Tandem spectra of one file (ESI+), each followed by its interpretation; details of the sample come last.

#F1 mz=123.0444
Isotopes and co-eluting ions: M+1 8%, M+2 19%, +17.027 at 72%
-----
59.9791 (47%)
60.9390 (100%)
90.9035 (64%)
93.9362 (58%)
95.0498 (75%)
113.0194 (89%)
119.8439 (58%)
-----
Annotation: Ion formula C7H7O2+; adduct and structure open. Possibly formed in the source. Some main peaks are unassigned, so the spectrum may be mixed. tR 4.0 min. Collision energy 40.

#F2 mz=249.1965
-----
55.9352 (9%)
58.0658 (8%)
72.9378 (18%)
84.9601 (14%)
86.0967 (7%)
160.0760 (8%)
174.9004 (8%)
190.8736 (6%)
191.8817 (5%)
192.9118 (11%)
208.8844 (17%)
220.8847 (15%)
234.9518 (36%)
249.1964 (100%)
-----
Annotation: Likely inorganic or metal-containing ion. Estimated probability 0.80. The spectrum may be mixed. tR 4.0 min. Collision energy 40.

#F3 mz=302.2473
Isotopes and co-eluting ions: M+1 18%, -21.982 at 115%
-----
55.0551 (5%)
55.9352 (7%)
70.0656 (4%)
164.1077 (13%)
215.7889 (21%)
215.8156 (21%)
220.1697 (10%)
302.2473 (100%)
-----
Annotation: Best ion formula, uncertain: C20H32NO+. This scan alone may not settle the call. tR 4.0 min. Collision energy 40.

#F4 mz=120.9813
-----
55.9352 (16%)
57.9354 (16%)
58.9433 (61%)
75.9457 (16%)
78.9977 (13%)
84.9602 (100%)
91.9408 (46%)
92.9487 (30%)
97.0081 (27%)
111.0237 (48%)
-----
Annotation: Likely inorganic or metal-containing ion. Estimated probability 0.80. The spectrum may be mixed. tR 4.0 min. Collision energy 40.

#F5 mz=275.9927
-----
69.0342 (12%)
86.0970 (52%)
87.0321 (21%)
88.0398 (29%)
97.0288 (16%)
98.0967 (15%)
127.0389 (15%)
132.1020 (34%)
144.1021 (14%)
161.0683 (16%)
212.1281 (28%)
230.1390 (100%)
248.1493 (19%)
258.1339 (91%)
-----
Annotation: Low-mass fragments fit 97.0288 C5H5O2+, 69.0342 C4H5O+. Formula: undetermined. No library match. The spectrum may be mixed. tR 4.0 min. Collision energy 40.

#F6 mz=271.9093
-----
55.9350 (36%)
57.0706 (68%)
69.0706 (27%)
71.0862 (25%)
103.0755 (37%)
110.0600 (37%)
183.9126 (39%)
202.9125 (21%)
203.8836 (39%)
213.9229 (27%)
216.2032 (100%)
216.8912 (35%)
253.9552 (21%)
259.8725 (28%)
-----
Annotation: Likely inorganic or metal-containing ion. Estimated probability 0.80. The spectrum may be mixed. tR 4.0 min. Collision energy 40.

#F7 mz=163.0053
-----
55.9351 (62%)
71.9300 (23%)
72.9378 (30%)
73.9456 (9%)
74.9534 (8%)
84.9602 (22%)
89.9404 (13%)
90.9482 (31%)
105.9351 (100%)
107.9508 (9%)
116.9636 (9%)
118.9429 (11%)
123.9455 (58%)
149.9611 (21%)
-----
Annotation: Likely inorganic or metal-containing ion. Estimated probability 0.80. The spectrum may be mixed. tR 4.0 min. Collision energy 40.

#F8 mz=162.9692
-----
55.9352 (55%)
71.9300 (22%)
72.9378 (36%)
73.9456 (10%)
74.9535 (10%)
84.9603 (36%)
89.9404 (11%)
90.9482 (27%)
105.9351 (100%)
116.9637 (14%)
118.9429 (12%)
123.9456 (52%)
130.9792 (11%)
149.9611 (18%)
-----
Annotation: Likely inorganic or metal-containing ion. Estimated probability 0.80. The spectrum may be mixed. tR 4.0 min. Collision energy 40.

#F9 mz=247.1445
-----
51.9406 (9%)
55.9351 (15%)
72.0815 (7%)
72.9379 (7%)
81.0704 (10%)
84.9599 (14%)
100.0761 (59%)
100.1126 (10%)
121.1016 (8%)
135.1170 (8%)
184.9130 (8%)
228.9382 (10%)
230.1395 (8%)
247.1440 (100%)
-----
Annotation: Low-mass fragments fit 135.1170 C10H15+, 121.1016 C9H13+, 100.1126 C6H14N+, 100.0761 C5H10NO+, 81.0704 C6H9+, 72.0815 C4H10N+. Candidate ion formulas, none certain: C14H19N2O2+ 0.46. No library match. The spectrum may be mixed. tR 4.0 min. Collision energy 40.

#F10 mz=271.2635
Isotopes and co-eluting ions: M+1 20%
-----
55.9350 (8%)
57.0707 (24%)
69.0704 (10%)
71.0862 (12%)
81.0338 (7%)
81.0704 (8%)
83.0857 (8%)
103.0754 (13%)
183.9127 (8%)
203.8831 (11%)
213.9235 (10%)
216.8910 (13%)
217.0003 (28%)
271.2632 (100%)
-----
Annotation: Ion C17H35O2+, likely [M+H]+ of C17H34O2; structure open. tR 4.0 min. Collision energy 40.

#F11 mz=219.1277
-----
72.0815 (100%) <C4H10N+>
73.0654 (19%) <C4H9O+>
90.0369 (12%) <C3H8NS+>
118.0313 (14%)
118.9419 (15%)
130.9779 (12%)
132.9785 (13%)
148.0758 (37%)
159.0953 (49%) <C7H15N2S+ (loss of CH4N2O)>
159.9755 (16%)
160.0791 (100%) <C7H14NOS+ (loss of CH5N3)>
177.9575 (20%)
202.0999 (14%)
204.9279 (11%)
-----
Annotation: Best ion formula, uncertain: C8H19N4OS+. This spectrum alone may not be enough to confirm it. Estimated probability 0.75. The spectrum may be mixed. tR 4.0 min. Collision energy 40.

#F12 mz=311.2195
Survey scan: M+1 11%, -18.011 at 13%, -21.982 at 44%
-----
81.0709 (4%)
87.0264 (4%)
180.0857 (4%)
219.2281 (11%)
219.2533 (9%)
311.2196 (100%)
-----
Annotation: Best ion formula, uncertain: C16H32NaO4+. Another ion of the same compound would help confirm this. tR 4.0 min. Collision energy 40.

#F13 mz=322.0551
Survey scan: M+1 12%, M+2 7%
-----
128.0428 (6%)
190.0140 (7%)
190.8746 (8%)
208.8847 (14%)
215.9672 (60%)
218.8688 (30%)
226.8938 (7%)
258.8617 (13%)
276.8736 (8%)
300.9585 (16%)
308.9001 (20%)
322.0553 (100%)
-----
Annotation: Ion formula C10H13KN5O5+; adduct and structure open. Another ion of the same compound would help confirm this. tR 4.0 min. Collision energy 40.

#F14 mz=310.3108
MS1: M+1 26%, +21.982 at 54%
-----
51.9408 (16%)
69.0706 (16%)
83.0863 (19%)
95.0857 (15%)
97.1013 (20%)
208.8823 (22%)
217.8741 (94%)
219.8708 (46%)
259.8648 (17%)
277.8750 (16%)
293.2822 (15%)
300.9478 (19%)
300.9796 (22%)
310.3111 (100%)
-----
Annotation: Best ion formula, uncertain: C20H40NO+. This scan alone may not settle the call. Some main peaks are unassigned, so the spectrum may be mixed. tR 4.0 min. Collision energy 40.

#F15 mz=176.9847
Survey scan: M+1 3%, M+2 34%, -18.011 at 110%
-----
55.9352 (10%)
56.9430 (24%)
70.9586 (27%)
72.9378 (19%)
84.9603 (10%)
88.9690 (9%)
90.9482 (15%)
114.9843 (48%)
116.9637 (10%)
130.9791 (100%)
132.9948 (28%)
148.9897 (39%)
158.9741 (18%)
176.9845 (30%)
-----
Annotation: Likely inorganic or metal-containing ion. Estimated probability 0.80. tR 4.0 min. Collision energy 40.

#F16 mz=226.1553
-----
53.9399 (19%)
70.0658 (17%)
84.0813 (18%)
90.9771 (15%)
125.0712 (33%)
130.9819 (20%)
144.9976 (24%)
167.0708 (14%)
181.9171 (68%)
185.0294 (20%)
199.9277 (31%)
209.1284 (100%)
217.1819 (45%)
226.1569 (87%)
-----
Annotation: Best ion formula, uncertain: C11H20N3O2+. The spectrum may be mixed. tR 4.0 min. Collision energy 40.

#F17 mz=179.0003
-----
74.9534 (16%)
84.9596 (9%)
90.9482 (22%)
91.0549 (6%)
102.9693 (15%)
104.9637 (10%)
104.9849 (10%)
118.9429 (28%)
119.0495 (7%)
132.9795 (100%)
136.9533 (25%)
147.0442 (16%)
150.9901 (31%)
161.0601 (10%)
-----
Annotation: Likely inorganic or metal-containing ion. Estimated probability 0.80. The spectrum may be mixed. tR 4.0 min. Collision energy 40.

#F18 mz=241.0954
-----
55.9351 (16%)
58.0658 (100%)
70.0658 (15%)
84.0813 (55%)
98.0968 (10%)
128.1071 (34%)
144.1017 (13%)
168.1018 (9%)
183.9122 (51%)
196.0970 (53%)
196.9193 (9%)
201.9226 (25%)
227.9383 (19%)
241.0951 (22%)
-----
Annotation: Low-mass fragments fit 98.0968 C6H12N+, 84.0813 C5H10N+, 70.0658 C4H8N+, 58.0658 C3H8N+. Often a marker: 84.0813 (lysine or pipecolate immonium), 70.0658 (proline immonium); isomers are possible. Formula: undetermined. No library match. The spectrum may be mixed. tR 4.0 min. Collision energy 40.

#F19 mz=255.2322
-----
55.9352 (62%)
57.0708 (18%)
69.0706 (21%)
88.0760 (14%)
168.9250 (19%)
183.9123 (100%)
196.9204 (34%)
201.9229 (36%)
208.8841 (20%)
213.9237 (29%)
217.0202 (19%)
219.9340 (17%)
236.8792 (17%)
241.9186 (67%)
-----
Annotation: Best ion formula, uncertain: C16H31O2+. This spectrum alone may not be enough to confirm it. Some main peaks are unassigned, so the spectrum may be mixed. The spectrum may be mixed. tR 4.0 min. Collision energy 40.

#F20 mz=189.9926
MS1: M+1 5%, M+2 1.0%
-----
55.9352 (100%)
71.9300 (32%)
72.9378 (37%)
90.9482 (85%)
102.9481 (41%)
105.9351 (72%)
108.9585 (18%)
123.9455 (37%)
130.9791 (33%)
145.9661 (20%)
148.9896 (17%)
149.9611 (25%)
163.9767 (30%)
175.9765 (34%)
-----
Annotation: Likely inorganic or metal-containing ion. Estimated probability 0.80. tR 4.0 min. Collision energy 40.

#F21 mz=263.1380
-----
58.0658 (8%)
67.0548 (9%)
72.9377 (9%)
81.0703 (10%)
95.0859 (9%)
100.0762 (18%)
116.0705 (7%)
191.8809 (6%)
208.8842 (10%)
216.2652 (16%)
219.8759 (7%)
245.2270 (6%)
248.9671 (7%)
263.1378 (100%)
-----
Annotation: Low-mass fragments fit 116.0705 C5H10NO2+, 100.0762 C5H10NO+, 95.0859 C7H11+, 81.0703 C6H9+, 67.0548 C5H7+, 58.0658 C3H8N+. Formula: undetermined. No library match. The spectrum may be mixed. tR 4.0 min. Collision energy 40.

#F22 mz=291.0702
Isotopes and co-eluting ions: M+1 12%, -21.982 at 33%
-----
55.9352 (7%)
159.0278 (100%) <C5H4N4NaO+>
175.0238 (3%)
190.8733 (3%)
208.8842 (7%)
218.8690 (12%)
261.8906 (8%)
263.9061 (4%)
273.8888 (6%)
276.8744 (7%)
277.9227 (4%)
291.0689 (28%) <C10H12N4NaO5+ precursor>
-----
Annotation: [M+Na]+ of C10H12N4O5, probably Inosine, O=c1nc[nH]c2c1ncn2C1OC(CO)C(O)C1O. Class: Purine nucleosides. Estimated probability 0.79. tR 4.0 min. Collision energy 40.
Possible structures for C10H12N4O5 [M+Na]+ (probability): 0.79 Inosine, O=c1nc[nH]c2c1ncn2C1OC(CO)C(O)C1O; 0.21 not listed

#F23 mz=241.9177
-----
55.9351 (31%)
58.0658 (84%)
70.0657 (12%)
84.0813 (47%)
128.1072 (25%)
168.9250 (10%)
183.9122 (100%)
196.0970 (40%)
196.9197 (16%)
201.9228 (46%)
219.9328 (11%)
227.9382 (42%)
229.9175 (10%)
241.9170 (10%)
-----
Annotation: Reads as iron adduct ion (FeC3H6O7S+). Estimated probability 0.87. The spectrum may be mixed. tR 4.0 min. Collision energy 40.

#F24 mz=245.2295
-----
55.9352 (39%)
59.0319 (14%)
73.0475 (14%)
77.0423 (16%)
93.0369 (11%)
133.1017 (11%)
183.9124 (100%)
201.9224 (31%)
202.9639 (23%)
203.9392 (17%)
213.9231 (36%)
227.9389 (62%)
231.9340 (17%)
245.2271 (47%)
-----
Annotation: Formula: undetermined. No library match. The spectrum may be mixed. tR 4.0 min. Collision energy 40.

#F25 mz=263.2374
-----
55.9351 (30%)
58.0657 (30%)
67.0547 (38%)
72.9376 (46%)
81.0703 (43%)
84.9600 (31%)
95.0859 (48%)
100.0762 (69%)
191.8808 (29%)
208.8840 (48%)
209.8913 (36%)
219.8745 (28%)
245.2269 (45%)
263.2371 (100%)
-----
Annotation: Mass differences fit H2O to 245.2269. Low-mass fragments fit 95.0859 C7H11+, 81.0703 C6H9+, 67.0547 C5H7+, 58.0657 C3H8N+. Formula: undetermined. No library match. The spectrum may be mixed. tR 4.0 min. Collision energy 40.

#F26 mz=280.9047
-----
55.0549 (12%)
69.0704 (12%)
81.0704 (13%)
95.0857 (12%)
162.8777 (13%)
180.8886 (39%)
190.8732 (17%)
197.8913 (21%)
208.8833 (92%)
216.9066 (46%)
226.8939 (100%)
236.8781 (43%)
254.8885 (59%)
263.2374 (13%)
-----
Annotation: Likely inorganic or metal-containing ion. Estimated probability 0.80. The spectrum may be mixed. tR 4.0 min. Collision energy 40.

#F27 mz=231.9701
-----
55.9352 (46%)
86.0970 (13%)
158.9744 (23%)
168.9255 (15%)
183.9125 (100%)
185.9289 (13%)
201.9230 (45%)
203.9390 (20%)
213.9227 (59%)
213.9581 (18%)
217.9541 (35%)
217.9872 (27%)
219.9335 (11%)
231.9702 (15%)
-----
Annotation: Likely inorganic or metal-containing ion. Estimated probability 0.80. The spectrum may be mixed. tR 4.0 min. Collision energy 40.

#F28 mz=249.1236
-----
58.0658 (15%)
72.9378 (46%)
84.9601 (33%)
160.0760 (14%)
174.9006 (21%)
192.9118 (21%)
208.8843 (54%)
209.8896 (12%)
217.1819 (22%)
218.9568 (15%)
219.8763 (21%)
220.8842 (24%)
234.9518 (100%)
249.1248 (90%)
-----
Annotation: Likely inorganic or metal-containing ion. Estimated probability 0.80. The spectrum may be mixed. tR 4.0 min. Collision energy 40.

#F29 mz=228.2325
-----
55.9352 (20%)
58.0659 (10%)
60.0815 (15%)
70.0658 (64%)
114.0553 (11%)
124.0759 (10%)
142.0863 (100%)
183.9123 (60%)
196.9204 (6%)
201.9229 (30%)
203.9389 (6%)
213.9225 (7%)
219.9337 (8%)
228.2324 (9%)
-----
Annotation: Low-mass fragments fit 70.0658 C4H8N+, 60.0815 C3H10N+, 58.0659 C3H8N+. Often a marker: 70.0658 (proline immonium); isomers are possible. Formula: undetermined. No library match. The spectrum may be mixed. tR 4.0 min. Collision energy 40.

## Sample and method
Sample origin: Triticum aestivum
Instrument: Thermo Q Exactive HF-X Orbitrap
Method: positive polarity, C18
Material: grain
Strain: Zhoumai 22
Extract: 80% methanol
Sample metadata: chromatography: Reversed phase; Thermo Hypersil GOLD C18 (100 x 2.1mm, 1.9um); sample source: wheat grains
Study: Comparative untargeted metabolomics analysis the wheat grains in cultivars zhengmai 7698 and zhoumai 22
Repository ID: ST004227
